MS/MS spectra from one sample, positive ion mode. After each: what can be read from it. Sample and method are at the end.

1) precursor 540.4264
Dominant (>50%): m/z 340.3215 [C21H42NO2+]
Major (15-50%): m/z 283.2622 [C18H35O2+]	341.3233	540.4257 [C31H58NO6+ precursor]
Minor (4-15%): m/z 81.0698 [C6H9+]	102.0900 [C5H12NO+]	123.1160 [C9H15+]	284.2669	342.3268	366.3372 [C23H44NO2+]
Trace (<4%): m/z 123.0797	181.0817	195.0989	197.0821	209.0771	265.1006	267.1184	300.2886
Assignment: Likely formula C31H57NO6 ([M+H]+, ion C31H58NO6+). Class: Fatty Acyls. RT 5.3 min.
Structure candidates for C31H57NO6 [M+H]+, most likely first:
  CCCCCCCCCCCCCCCC(=O)OCCN1C(C)(C)CC(OC(=O)CCC(=O)O)CC1(C)C (in silico) 0.23
  not listed 0.77

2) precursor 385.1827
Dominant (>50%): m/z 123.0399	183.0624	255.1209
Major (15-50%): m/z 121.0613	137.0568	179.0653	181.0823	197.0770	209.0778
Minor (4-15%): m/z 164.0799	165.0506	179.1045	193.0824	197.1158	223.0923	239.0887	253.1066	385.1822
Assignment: Tentative composition C19H29O8+. This scan alone may not settle the call. Some main peaks are unassigned, so the spectrum may be mixed. RT 6.6 min.

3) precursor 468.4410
Dominant (>50%): m/z 311.2943 [C20H39O2+]	368.3516 [C23H46NO2+]
Major (15-50%): m/z 102.0904 [C5H12NO+]	369.3554	468.4403 [C29H58NO3+ precursor]
Minor (4-15%): m/z 123.1154 [C9H15+]	209.0799	312.2972	328.3216 [C20H42NO2+]	370.3566
Trace (<4%): m/z 85.0639	89.0590	97.0633	139.0793	179.1002	267.1205	283.1134	412.3783
Assignment: [M+H]+ of C29H57NO3; a weak lead is CCCCCCCCCCCCCCCCCC(=O)OCCN1C(C)(C)CC(O)CC1(C)C or something close to it. RT 5.5 min.
Structure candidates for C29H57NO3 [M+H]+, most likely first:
  CCCCCCCCCCCCCCCCCC(=O)OCCN1C(C)(C)CC(O)CC1(C)C 0.61
  not listed 0.39

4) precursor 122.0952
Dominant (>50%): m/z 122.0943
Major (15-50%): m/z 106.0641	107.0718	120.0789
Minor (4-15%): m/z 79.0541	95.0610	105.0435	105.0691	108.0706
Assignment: Mass differences fit NH3 to 105.0691. Low-mass fragments fit 79.0541 C6H7+. No confident formula. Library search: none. RT 6.4 min.

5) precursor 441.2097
Dominant (>50%): m/z 95.0494 [C6H7O+]	111.0783 [C5H12NaO+]	123.0374	123.0808 [C8H11O+]	137.0560	181.0830	193.0810	255.1250	295.1483
Major (15-50%): m/z 105.0697 [C8H9+]	109.0998	177.0894	179.1064 [C11H15O2+]	180.1109	237.1080	249.1077 [C12H18NaO4+]	325.1575	439.2231
Assignment: Tentative composition C20H34NaO9+. This scan alone may not settle the call. RT 5.6 min.

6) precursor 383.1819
Dominant (>50%): m/z 311.2004	383.1848 [C21H28NaO5+ precursor]
Major (15-50%): m/z 312.2057
Minor (4-15%): m/z 119.0840	121.0623	121.0999 [C9H13+]	123.0397	123.0805 [C8H11O+]	223.0959	253.1223 [C17H17O2+]	255.1365	267.1314	296.1785	312.1705	339.1216 [C18H20NaO5+]	339.1958	354.1493	355.1862 [C20H28NaO4+]
Assignment: Tentative composition C21H28NaO5+. RT 5.2 min.
Structure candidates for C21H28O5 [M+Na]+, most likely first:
  Cortisone, CC12CCC(=O)C=C1CCC1C2C(=O)CC2(C)C1CCC2(O)C(=O)CO 0.11
  Aldosterone, CC12CCC(=O)C=C1CCC1C2C(O)CC2(C=O)C(C(=O)CO)CCC12 0.10
  not listed 0.79

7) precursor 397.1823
Dominant (>50%): m/z 123.0401	209.0781	237.1088	267.1205
Major (15-50%): m/z 109.0993	123.0797 [C8H11O+]	177.0853	181.0841	183.0632	193.0827	205.0845	207.0977 [C10H16NaO3+]	223.0959	239.0915 [C12H15O5+]	265.1053 [C12H18NaO5+]	281.1382 [C15H21O5+]	323.1461	395.2021
Assignment: Likely formula C18H30O8 ([M+Na]+, ion C18H30NaO8+). RT 6.8 min.

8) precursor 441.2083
Dominant (>50%): m/z 123.0400	237.1086	255.1187
Major (15-50%): m/z 121.0614	137.0569	177.0872 [C9H14NaO2+]	181.0835	183.0604	193.0813	197.0785	209.0776	223.0934	237.1459 [C12H22NaO3+]	251.0896 [C11H16NaO5+]	251.1266	267.1195	311.1437 [C14H24NaO6+]	439.2224
Assignment: Likely formula C20H34O9 ([M+Na]+, ion C20H34NaO9+). This scan alone may not settle the call. RT 6.9 min.

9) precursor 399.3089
Dominant (>50%): m/z 399.3090 [C21H44NaO5+ precursor]
Major (15-50%): m/z 123.0402
Minor (4-15%): m/z 93.0709 [C7H9+]	109.0988	113.0586 [C6H9O2+]	123.0786 [C6H12NaO+]	137.0959 [C9H13O+]	159.1130	179.1042	181.0821	193.0809	207.0977	209.0783	223.0933
Trace (<4%): m/z 97.0666	137.0595	179.0652	267.1202
Assignment: Likely formula C21H44O5 ([M+Na]+, ion C21H44NaO5+). Another ion of the same compound would help confirm this. RT 5.9 min.

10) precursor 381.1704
Dominant (>50%): m/z 311.1634 [C20H23O3+]
Major (15-50%): m/z 312.1652	339.1576 [C21H23O4+]
Minor (4-15%): m/z 121.0996 [C9H13+]	123.0399	179.0674	188.0484	213.0911 [C14H13O2+]	223.0944	255.1161	267.1010 [C17H15O3+]	269.1514 [C18H21O2+]	282.1236	282.1594	338.1517	340.1661	353.1758 [C22H25O4+]	381.1734
Assignment: Likely formula C23H24O5 ([M+H]+, ion C23H25O5+). RT 5.4 min.
Structure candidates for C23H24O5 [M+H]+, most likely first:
  rotiorin, CCC(C)C=C(C)C=CC1=CC2=CC3=C(C(C)=O)C(=O)OC3(C)C(=O)C2=CO1 0.35
  CCC(C)C=C(C)C=CC1=CC2=CC(=O)C3(C)OC(=O)C(C(C)=O)=C3C2=CO1 0.20
  not listed 0.45

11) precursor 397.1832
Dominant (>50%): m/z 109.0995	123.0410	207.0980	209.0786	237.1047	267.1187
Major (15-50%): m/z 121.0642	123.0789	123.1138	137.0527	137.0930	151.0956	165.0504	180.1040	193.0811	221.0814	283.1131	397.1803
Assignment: No confident formula. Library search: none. RT 5.9 min.

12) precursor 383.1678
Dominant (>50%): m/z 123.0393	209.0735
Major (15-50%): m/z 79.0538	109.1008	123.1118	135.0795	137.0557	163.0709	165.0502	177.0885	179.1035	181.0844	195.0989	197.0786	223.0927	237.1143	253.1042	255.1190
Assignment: Tentative composition C19H27O8+. This scan alone may not settle the call. Some main peaks are unassigned, so the spectrum may be mixed. RT 5.6 min.

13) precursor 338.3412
Dominant (>50%): m/z 83.0842 [C6H11+]	95.0842 [C7H11+]	97.0991	100.0747 [C5H10NO+]	107.0841 [C8H11+]	114.0897 [C6H12NO+]	121.0999 [C9H13+]	135.1156 [C10H15+]	338.3414 [C22H44NO+ precursor]
Major (15-50%): m/z 69.0688 [C5H9+]	81.0684 [C6H9+]	93.0682	97.0633 [C6H9O+]	109.0997 [C8H13+]	111.0794 [C7H11O+]	128.1053	149.1307	163.1449
Assignment: Composition C22H44NO+; not identified further. Class: Fatty Acyls. RT 6.9 min.

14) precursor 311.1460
Dominant (>50%): m/z 181.0824
Major (15-50%): m/z 74.0606	93.0699 [C7H9+]	102.0906	121.0629	121.1011 [C9H13+]	123.0407	123.0808 [C8H11O+]	137.0921 [C7H14NaO+]	165.0510	179.0654	183.0610	237.1087	251.1216	253.1363	309.1387	309.1679
Minor (4-15%): m/z 135.1143
Assignment: Likely formula C14H24O6 ([M+Na]+, ion C14H24NaO6+). This scan alone may not settle the call. RT 6.8 min.

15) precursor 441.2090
Dominant (>50%): m/z 97.0629 [C4H10NaO+]	109.0997	121.0621	123.0392	179.0687	181.0832	193.0839	195.0950	197.0804	221.1109	237.1086	255.1157
Major (15-50%): m/z 137.0549	165.0895	223.0923	251.1240 [C12H20NaO4+]	267.1180	311.1442 [C14H24NaO6+]
Assignment: Composition C20H34NaO9+; not identified further. This scan alone may not settle the call. RT 6.3 min.

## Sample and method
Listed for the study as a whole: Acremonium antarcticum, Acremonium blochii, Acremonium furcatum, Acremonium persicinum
Instrument: impact HD
Preparation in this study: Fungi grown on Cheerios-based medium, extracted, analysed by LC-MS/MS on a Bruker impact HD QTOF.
Medium: Cheerios-based medium
Method: LC-MS/MS, Bruker impact HD
Project: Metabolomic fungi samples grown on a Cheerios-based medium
Keywords: Metabolomic, fungi, Microbes, Cheerios
